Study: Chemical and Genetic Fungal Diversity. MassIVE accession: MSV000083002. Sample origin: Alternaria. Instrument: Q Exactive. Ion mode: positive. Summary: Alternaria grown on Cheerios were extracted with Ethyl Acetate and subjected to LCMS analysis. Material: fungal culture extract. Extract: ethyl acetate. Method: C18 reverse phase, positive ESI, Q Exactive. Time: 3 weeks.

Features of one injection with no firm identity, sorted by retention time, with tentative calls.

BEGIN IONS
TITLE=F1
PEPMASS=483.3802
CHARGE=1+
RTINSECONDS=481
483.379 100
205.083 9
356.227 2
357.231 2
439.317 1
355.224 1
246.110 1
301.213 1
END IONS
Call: Ion formula probably C30H52NaO3+. A better scan would help confirm this. Confidence 0.80.
Fragment ions: 205.083 = C10H14NaO3+ | 301.213 = C18H30NaO2+ | 355.224 = C21H32NaO3+ | 439.317 = C27H44NaO3+ | 483.379 = C30H52NaO3+ (precursor)
Ranked candidates for C30H52O3 [M+Na]+: Protopanaxadiol, CC(C)=CCCC(C)(O)C1CCC2(C)C1C(O)CC1C3(C)CCC(O)C(C)(C)C3CCC12C 0.13 | other 0.87

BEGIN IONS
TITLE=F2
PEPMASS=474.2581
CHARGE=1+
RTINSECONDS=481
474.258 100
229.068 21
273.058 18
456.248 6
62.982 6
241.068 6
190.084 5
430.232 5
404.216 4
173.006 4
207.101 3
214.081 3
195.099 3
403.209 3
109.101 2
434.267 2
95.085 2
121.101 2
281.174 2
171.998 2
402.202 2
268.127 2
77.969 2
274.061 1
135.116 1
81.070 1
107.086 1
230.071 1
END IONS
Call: Neutral losses: H2O to 456.248. By mass alone: 135.116 C10H15+, 121.101 C9H13+, 109.101 C8H13+, 107.086 C8H11+, 95.085 C7H11+, 81.070 C6H9+.

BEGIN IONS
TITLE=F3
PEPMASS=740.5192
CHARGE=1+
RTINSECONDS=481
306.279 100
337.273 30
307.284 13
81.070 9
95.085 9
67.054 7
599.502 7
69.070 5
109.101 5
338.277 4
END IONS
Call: Likely formula C41H74NO8P ([M+H]+, ion C41H75NO8P+). Confidence 0.98.
Fragment ions: 67.054 = C5H7+ | 69.070 = C5H9+ | 81.070 = C6H9+ | 95.085 = C7H11+ | 109.101 = C8H13+ | 306.279 = C20H36NO+ | 337.273 = C21H37O3+ | 599.502 = C39H67O4+
Ranked candidates for C41H74NO8P [M+H]+: LNAPE 18:2/N-18:2, CCCCCC=CCC=CCCCCCCCC(=O)NCCOP(=O)(O)OCC(O)COC(=O)CCCCCCCC=CCC=CCCCCC 0.30 | other 0.70

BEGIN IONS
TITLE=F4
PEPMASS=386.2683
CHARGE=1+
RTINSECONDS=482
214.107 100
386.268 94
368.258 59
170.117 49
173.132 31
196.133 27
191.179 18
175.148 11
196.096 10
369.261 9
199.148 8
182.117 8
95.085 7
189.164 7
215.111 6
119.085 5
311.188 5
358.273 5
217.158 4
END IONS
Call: Likely formula C24H35NO3 ([M+H]+, ion C24H36NO3+). Confidence 0.92.
Fragment ions: 95.085 = C7H11+ | 119.085 = C9H11+ | 170.117 = C9H16NO2+ | 173.132 = C13H17+ | 175.148 = C13H19+ | 182.117 = C10H16NO2+ | 189.164 = C14H21+ | 191.179 = C14H23+ | 196.096 = C10H14NO3+ | 196.133 = C11H18NO2+ | 199.148 = C15H19+ | 217.158 = C15H21O+ | 358.273 = C23H36NO2+ | 368.258 = C24H34NO2+ | 386.268 = C24H36NO3+ (precursor)

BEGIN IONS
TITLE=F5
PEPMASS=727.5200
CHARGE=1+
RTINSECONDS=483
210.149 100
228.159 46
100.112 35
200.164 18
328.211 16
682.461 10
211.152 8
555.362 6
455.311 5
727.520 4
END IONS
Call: Ion formula probably C38H71N4O9+. Confidence 0.59.
Fragment ions: 100.112 = C6H14N+ | 200.164 = C11H22NO2+ | 210.149 = C12H20NO2+ | 228.159 = C12H22NO3+ | 328.211 = C17H30NO5+ | 455.311 = C24H43N2O6+ | 555.362 = C29H51N2O8+ | 682.461 = C36H64N3O9+ | 727.520 = C38H71N4O9+ (precursor)

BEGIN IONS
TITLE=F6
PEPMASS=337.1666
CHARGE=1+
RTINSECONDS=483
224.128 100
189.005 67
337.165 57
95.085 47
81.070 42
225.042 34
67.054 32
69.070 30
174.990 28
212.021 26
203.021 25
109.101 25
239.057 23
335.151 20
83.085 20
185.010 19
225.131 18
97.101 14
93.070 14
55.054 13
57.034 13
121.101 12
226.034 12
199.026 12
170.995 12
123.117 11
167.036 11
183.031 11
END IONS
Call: Reads as metal adduct ion. Confidence 0.54.

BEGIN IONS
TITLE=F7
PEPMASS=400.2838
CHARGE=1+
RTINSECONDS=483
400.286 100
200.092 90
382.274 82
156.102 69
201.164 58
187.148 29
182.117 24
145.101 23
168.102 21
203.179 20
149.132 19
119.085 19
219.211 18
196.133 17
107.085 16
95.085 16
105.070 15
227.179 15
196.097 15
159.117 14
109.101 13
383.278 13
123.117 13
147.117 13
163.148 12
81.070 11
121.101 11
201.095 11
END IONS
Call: Likely formula C25H37NO3 ([M+H]+, ion C25H38NO3+). Confidence 0.92.
Fragment ions: 81.070 = C6H9+ | 95.085 = C7H11+ | 105.070 = C8H9+ | 107.085 = C8H11+ | 109.101 = C8H13+ | 119.085 = C9H11+ | 121.101 = C9H13+ | 123.117 = C9H15+ | 145.101 = C11H13+ | 147.117 = C11H15+ | 149.132 = C11H17+ | 156.102 = C8H14NO2+ | 159.117 = C12H15+ | 163.148 = C12H19+ | 168.102 = C9H14NO2+ | 182.117 = C10H16NO2+ | 187.148 = C14H19+ | 196.097 = C10H14NO3+ | 196.133 = C11H18NO2+ | 201.164 = C15H21+ | 203.179 = C15H23+ | 219.211 = C16H27+ | 227.179 = C17H23+ | 382.274 = C25H36NO2+ | 400.286 = C25H38NO3+ (precursor)
Ranked candidates for C25H37NO3 [M+H]+: CC=C(C)C1C(C)=CC2CCCC(C)C2C1C(=O)C1=C(O)C(C(C)C)N(C)C1=O 0.42 | CC=C(C)C1C(C)=CC2CCCC(C)C2C1C(O)=C1C(=O)NC(C(C)CC)C1=O (in silico) 0.04 | other 0.54

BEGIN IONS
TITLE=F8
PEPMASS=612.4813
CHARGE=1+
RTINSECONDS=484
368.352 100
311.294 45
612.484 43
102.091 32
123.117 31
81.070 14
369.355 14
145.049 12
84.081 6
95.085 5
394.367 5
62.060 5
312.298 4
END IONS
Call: Ion formula probably C35H66NO7+. Confidence 0.62.
Fragment ions: 62.060 = C2H8NO+ | 81.070 = C6H9+ | 84.081 = C5H10N+ | 95.085 = C7H11+ | 102.091 = C5H12NO+ | 123.117 = C9H15+ | 145.049 = C6H9O4+ | 311.294 = C20H39O2+ | 368.352 = C23H46NO2+ | 394.367 = C25H48NO2+ | 612.484 = C35H66NO7+ (precursor)
Ranked candidates for C35H65NO7 [M+H]+: CCCCCCCCCCCCCCCCCC(=O)OCCN1C(C)(C)CC(OC(=O)CCC(=O)OCCO)CC1(C)C (in silico) 0.20 | other 0.80

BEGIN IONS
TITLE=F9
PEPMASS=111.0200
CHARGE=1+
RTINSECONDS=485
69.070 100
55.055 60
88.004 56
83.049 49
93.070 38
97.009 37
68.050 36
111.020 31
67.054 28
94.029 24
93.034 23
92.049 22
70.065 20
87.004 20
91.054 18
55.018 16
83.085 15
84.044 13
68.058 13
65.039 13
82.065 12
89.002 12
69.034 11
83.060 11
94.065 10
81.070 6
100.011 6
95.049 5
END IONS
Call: By mass alone: 55.018 C3H3O+.

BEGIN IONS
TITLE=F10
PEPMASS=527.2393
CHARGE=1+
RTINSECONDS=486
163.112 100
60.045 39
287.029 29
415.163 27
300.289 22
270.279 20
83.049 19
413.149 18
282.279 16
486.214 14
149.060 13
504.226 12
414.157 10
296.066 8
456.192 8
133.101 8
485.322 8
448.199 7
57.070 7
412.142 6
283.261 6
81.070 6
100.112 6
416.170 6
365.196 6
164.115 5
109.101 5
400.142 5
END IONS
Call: By mass alone: 163.112 C11H15O+, 133.101 C10H13+, 100.112 C6H14N+, 83.049 C5H7O+, 81.070 C6H9+, 60.045 C2H6NO+, 57.070 C4H9+.

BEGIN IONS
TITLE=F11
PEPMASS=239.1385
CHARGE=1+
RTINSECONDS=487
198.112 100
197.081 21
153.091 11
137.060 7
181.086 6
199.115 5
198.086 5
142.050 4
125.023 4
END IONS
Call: Ion formula probably C12H19N2O3+. Confidence 0.87.
Fragment ions: 125.023 = C6H5O3+ | 137.060 = C8H9O2+ | 142.050 = C6H8NO3+ | 153.091 = C9H13O2+ | 181.086 = C10H13O3+ | 198.112 = C10H16NO3+

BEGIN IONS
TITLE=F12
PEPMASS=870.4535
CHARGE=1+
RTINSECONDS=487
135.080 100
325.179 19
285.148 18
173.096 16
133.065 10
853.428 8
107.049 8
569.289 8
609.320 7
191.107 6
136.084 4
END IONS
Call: Likely formula C54H60O9 ([M+NH4]+, ion C54H64NO9+). Likely class: Benzene and substituted derivatives. Confidence 0.81.
Fragment ions: 107.049 = C7H7O+ | 133.065 = C9H9O+ | 135.080 = C9H11O+ | 173.096 = C12H13O+ | 191.107 = C12H15O2+ | 285.148 = C18H21O3+ | 325.179 = C21H25O3+ | 569.289 = C36H41O6+ | 609.320 = C39H45O6+ | 853.428 = C54H61O9+
Ranked candidates for C54H60O9 [M+NH4]+: CC1(C)c2ccc(cc2)OCC(O)COc2ccc(cc2)C(C)(C)c2ccc(cc2)OCC(O)COc2ccc(cc2)C(C)(C)c2ccc(cc2)OCC(O)COc2ccc1cc2 0.16 | CC(C)(c1ccc(O)cc1)c1ccc(OCC(O)COc2ccc(C(C)(C)c3ccc(OCC(O)COc4ccc(C(C)(C)c5ccc(OCC6CO6)cc5)cc4)cc3)cc2)cc1 (in silico) 0.06 | C=C(C)c1ccccc1OCC(O)COc1ccc(C(C)(C)c2ccc(OCC(O)COc3ccc(C(C)(C)c4ccc(OCC(O)COc5ccccc5)cc4)cc3)cc2)cc1 (in silico) 0.03 | other 0.75

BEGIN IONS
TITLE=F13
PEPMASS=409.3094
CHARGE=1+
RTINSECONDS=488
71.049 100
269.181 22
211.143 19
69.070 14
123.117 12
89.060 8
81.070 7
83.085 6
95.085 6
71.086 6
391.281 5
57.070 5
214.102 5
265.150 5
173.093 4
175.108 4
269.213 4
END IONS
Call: Ion formula probably C28H41O2+. A better scan would help confirm this. Confidence 0.78.
Fragment ions: 57.070 = C4H9+ | 69.070 = C5H9+ | 71.049 = C4H7O+ | 71.086 = C5H11+ | 81.070 = C6H9+ | 83.085 = C6H11+ | 95.085 = C7H11+ | 123.117 = C9H15+

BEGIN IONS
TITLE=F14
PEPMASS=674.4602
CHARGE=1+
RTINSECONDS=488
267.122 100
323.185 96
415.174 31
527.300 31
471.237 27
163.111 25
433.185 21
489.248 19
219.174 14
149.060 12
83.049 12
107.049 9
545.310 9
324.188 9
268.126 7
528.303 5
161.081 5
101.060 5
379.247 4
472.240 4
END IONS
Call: [M+NH4]+ of C39H60O8, probably CC(C)(C)c1cc(CCC(=O)OCC(CO)(CO)COC(=O)CCc2cc(C(C)(C)C)c(O)c(C(C)(C)C)c2)cc(C(C)(C)C)c1O. Likely class: Benzene and substituted derivatives. Confidence 0.76.
Fragment ions: 83.049 = C5H7O+ | 101.060 = C5H9O2+ | 107.049 = C7H7O+ hydroxybenzyl | 149.060 = C9H9O2+ | 161.081 = C7H13O4+ | 163.111 = C11H15O+ | 219.174 = C15H23O+ from *Cc1cc(C(C)(C)C)c(O)c(C(C)(C)C)c1 | 267.122 = C14H19O5+ | 323.185 = C18H27O5+ | 379.247 = C22H35O5+ | 433.185 = C23H29O8+ | 489.248 = C27H37O8+ | 545.310 = C31H45O8+
Ranked candidates for C39H60O8 [M+NH4]+: CC(C)(C)c1cc(CCC(=O)OCC(CO)(CO)COC(=O)CCc2cc(C(C)(C)C)c(O)c(C(C)(C)C)c2)cc(C(C)(C)C)c1O 0.76 | other 0.24

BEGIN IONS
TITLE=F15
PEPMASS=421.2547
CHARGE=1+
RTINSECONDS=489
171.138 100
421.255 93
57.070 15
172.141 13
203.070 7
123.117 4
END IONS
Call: By mass alone: 171.138 C10H19O2+, 57.070 C4H9+.
